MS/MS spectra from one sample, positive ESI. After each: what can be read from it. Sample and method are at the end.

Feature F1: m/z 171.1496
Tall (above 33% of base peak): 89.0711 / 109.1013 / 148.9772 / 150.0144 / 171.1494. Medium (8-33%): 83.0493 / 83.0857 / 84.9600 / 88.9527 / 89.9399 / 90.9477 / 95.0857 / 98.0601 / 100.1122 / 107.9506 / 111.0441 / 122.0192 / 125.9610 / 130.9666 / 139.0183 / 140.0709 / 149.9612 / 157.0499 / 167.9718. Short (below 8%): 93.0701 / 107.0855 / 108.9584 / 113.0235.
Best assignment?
Ion formula probably C9H19N2O+. Much of the strong signal is not assigned to this ion. Retention time: 102 s.

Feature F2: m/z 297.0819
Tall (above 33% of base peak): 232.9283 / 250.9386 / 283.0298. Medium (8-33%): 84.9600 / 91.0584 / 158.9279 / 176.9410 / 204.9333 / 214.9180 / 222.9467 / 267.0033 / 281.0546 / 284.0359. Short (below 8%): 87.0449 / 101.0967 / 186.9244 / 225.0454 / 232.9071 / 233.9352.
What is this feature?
Reads as iron adduct ion (FeC10H25O4S+). Estimated probability 0.56. Retention time: 102 s.

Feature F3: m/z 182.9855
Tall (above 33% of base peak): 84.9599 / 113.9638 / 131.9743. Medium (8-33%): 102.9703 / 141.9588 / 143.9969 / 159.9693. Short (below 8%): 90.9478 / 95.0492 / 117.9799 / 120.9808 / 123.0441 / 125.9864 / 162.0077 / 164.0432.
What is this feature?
Reads as inorganic or metal-containing ion. Estimated probability 0.80. Retention time: 103 s.

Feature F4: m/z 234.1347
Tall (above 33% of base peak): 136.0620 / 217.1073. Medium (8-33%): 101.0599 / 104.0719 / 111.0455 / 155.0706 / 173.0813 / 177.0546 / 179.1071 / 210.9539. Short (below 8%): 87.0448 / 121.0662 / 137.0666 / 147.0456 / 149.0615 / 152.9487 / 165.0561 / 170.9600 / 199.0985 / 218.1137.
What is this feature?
Mass differences fit NH3 to 217.1073. No confident formula. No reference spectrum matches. Retention time: 105 s.

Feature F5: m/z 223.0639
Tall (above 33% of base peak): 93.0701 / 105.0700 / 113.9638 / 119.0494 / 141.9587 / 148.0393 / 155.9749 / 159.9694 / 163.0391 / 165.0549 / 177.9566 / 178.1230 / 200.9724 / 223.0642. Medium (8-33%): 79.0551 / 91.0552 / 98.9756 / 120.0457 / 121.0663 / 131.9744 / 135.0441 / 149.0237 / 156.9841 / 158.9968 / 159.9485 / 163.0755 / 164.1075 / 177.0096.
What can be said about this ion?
Fragments with one fitting formula: 105.0700 C8H9+, 93.0701 C7H9+, 91.0552 C7H7+, 79.0551 C6H7+. Possible markers: 91.0552 (benzyl or tropylium). No confident formula. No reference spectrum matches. Retention time: 105 s.

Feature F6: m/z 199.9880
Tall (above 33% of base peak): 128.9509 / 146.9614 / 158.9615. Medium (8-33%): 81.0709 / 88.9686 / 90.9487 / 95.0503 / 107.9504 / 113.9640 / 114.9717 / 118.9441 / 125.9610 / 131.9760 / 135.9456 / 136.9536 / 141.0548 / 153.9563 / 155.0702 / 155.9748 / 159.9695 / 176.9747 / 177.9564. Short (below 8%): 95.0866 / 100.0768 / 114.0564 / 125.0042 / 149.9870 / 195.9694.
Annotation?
Reads as inorganic or metal-containing ion. Estimated probability 0.80. Retention time: 105 s.

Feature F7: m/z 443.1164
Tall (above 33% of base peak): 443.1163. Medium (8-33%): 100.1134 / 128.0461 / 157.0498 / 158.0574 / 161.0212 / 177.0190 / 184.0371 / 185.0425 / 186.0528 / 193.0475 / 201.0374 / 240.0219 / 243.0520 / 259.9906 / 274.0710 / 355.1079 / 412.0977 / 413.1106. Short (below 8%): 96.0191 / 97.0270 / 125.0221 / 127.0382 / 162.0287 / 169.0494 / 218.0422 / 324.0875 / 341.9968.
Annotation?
Fragments with one fitting formula: 96.0191 C3H2N3O+. No confident formula. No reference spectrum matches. Retention time: 108 s.

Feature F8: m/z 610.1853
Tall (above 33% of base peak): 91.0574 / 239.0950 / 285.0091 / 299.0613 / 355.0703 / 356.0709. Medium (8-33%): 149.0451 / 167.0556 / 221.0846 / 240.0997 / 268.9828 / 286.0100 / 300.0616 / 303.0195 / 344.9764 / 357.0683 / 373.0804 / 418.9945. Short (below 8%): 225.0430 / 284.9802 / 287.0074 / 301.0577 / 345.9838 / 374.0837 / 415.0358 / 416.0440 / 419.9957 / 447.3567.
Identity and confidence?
Reads as siloxane background ion. Estimated probability 0.95. Retention time: 114 s.

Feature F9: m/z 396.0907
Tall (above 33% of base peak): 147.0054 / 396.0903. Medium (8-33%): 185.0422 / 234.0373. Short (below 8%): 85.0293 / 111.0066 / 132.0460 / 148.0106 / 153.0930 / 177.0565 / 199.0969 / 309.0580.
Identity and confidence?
[M+Na]+ of C15H19NO10; a weak lead is DIMBOA + O-Hex, COc1ccc2c(c1)OC(OC1OC(CO)C(O)C(O)C1O)C(=O)N2O or something close to it. Estimated probability 0.51. Retention time: 114 s.
Peak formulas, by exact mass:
- 85.0293 C4H5O2+
- 147.0054 C6H4NaO3+
- 185.0422 C6H10NaO5+
- 199.0969 C10H15O4+ (loss of C5H4NNaO6)
- 234.0373 C9H9NNaO5+ (loss of C6H10O5)
- 309.0580 C12H14NaO8+ (loss of C3H5NO2)
- 396.0903 C15H19NNaO10+ precursor
Possible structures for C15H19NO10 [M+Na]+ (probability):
- DIMBOA + O-Hex, COc1ccc2c(c1)OC(OC1OC(CO)C(O)C(O)C1O)C(=O)N2O: 51%
- O=C1C(OC2OC(CO)C(O)C(O)C2O)Oc2cc(CO)ccc2N1O: 5%
- COC(=O)CC(C=CC(=O)O)=C(C#N)OC1OC(CO)C(O)C(O)C1O: 3%
- not listed: 41%

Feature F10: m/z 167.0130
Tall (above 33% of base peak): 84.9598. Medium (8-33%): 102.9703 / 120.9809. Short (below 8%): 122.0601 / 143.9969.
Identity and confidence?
Reads as inorganic or metal-containing ion. Estimated probability 0.80. Retention time: 115 s.

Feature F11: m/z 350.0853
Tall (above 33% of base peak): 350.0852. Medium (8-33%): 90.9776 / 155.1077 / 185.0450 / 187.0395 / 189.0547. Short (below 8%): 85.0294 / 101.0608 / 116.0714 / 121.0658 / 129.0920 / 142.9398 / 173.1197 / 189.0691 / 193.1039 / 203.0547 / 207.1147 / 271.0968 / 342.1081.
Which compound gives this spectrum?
Likely formula C14H17NO8 ([M+Na]+, ion C14H17NNaO8+). A better scan would help confirm this. Estimated probability 0.87. Retention time: 116 s.
Peak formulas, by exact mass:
- 85.0294 C4H5O2+
- 101.0608 C5H9O2+
- 116.0714 C5H10NO2+
- 121.0658 C8H9O+
- 129.0920 C7H13O2+
- 155.1077 C9H15O2+ (loss of C5H2NNaO6)
- 185.0450 C8H9O5+ (loss of C6H8NNaO3)
- 187.0395 C11H7O3+ (loss of C3H10NNaO5)
- 189.0547 C11H9O3+ (loss of C3H8NNaO5)
- 203.0547 C8H11O6+ (loss of C6H6NNaO2)
- 350.0852 C14H17NNaO8+ precursor
Possible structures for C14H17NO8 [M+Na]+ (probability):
- HBOA + O-Hex, O=C1Nc2ccccc2OC1OC1OC(CO)C(O)C(O)C1O: 28%
- O=C1Oc2ccccc2NC1OC1OC(CO)C(O)C(O)C1O: 4%
- not listed: 68%

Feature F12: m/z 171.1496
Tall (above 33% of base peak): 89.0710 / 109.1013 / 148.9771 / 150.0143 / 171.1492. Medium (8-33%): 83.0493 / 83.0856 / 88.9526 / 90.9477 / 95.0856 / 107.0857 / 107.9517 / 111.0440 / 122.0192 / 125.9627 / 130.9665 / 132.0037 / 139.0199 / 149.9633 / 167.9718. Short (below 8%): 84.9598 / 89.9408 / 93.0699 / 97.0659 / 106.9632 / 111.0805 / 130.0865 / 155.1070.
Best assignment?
Ion formula probably C9H19N2O+. Much of the strong signal is not assigned to this ion. Retention time: 117 s.

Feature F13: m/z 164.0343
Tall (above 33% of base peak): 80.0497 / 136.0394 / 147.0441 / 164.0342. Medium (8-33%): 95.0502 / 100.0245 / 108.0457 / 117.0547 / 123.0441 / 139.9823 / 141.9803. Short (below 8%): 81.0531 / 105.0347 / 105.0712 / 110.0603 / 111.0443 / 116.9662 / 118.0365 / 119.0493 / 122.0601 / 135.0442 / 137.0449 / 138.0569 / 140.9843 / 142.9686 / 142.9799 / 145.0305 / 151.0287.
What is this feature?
Ion formula probably C8H6NO3+. Retention time: 117 s.

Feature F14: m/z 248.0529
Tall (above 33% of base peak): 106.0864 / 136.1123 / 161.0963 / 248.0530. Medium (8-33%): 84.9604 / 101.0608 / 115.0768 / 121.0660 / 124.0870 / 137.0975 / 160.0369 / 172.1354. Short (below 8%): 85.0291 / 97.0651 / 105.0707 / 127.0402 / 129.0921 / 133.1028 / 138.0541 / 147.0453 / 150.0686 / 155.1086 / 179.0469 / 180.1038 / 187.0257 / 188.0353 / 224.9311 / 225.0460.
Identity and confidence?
Ion formula probably C10H11NNaO5+. A better scan would help confirm this. Much of the strong signal is not assigned to this ion. Retention time: 120 s.

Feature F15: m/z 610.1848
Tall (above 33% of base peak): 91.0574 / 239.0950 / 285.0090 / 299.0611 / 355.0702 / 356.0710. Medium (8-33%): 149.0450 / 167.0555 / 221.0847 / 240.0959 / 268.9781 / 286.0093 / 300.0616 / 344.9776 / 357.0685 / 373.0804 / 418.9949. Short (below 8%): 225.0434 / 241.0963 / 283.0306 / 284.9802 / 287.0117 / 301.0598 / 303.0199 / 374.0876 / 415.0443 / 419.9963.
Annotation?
Reads as siloxane background ion. Estimated probability 0.95. Retention time: 120 s.

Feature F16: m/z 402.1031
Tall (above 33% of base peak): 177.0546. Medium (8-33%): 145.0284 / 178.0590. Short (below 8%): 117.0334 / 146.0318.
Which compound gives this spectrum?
Likely formula C16H16O11 ([M+NH4]+, ion C16H20NO11+). Estimated probability 0.84. Retention time: 122 s.
Peak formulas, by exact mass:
- 145.0284 C9H5O2+
- 177.0546 C10H9O3+
Possible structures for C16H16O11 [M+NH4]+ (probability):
- 2-Feruloylhydroxycitric acid, COc1cc(C=CC(=O)OC(C(=O)O)C(O)(CC(=O)O)C(=O)O)ccc1O: 30%
- not listed: 70%

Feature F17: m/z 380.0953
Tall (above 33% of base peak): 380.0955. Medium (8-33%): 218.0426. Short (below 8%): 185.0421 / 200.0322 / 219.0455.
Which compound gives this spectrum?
Likely HMBOA + O-Hex, COc1ccc2c(c1)OC(OC1OC(CO)C(O)C(O)C1O)C(=O)N2 or a close isomer (C15H19NO9, [M+Na]+). Estimated probability 0.70. Retention time: 123 s.
Peak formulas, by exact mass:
- 185.0421 C6H10NaO5+ (loss of C9H9NO4)
- 200.0322 C9H7NNaO3+ (loss of C6H12O6)
- 218.0426 C9H9NNaO4+ (loss of C6H10O5)
- 380.0955 C15H19NNaO9+ precursor
Possible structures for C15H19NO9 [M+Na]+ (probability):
- HMBOA + O-Hex, COc1ccc2c(c1)OC(OC1OC(CO)C(O)C(O)C1O)C(=O)N2: 70%
- cyclo-dopa 5-O-glucoside, O=C(O)C1Cc2cc(OC3OC(CO)C(O)C(O)C3O)c(O)cc2N1: 8%
- O=C1Nc2ccc(CO)cc2OC1OC1OC(CO)C(O)C(O)C1O: 3%
- not listed: 19%

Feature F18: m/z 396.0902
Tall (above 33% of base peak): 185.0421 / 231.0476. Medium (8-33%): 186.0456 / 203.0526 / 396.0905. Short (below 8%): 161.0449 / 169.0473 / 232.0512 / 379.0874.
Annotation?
Likely DIMBOA + O-Hex, COc1ccc2c(c1)OC(OC1OC(CO)C(O)C(O)C1O)C(=O)N2O or a close isomer (C15H19NO10, [M+Na]+). Estimated probability 0.86. Retention time: 124 s.
Peak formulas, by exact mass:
- 185.0421 C6H10NaO5+
- 203.0526 C6H12NaO6+ (loss of C9H7NO4)
- 231.0476 C7H12NaO7+ (loss of C8H7NO3)
- 396.0905 C15H19NNaO10+ precursor
Possible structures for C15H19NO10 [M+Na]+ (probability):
- DIMBOA + O-Hex, COc1ccc2c(c1)OC(OC1OC(CO)C(O)C(O)C1O)C(=O)N2O: 86%
- not listed: 14%

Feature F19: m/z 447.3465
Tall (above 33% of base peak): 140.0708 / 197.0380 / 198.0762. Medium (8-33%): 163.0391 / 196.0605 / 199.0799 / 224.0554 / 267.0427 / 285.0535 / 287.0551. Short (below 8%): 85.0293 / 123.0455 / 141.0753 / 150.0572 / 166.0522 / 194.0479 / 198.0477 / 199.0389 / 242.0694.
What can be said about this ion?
Ion formula probably C28H47O4+. A better scan would help confirm this. Much of the strong signal is not assigned to this ion. Retention time: 127 s.

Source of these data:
Sample origin: Zea mays with Bacillus subtilis
Instrument: Q-Exactive
Preparation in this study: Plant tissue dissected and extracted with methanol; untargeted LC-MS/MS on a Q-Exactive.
Material: corn plant tissue
Extract: methanol
Treatment: Bacillus subtilis inoculation
Project: Corn-Bacillus Interaction V
Accession: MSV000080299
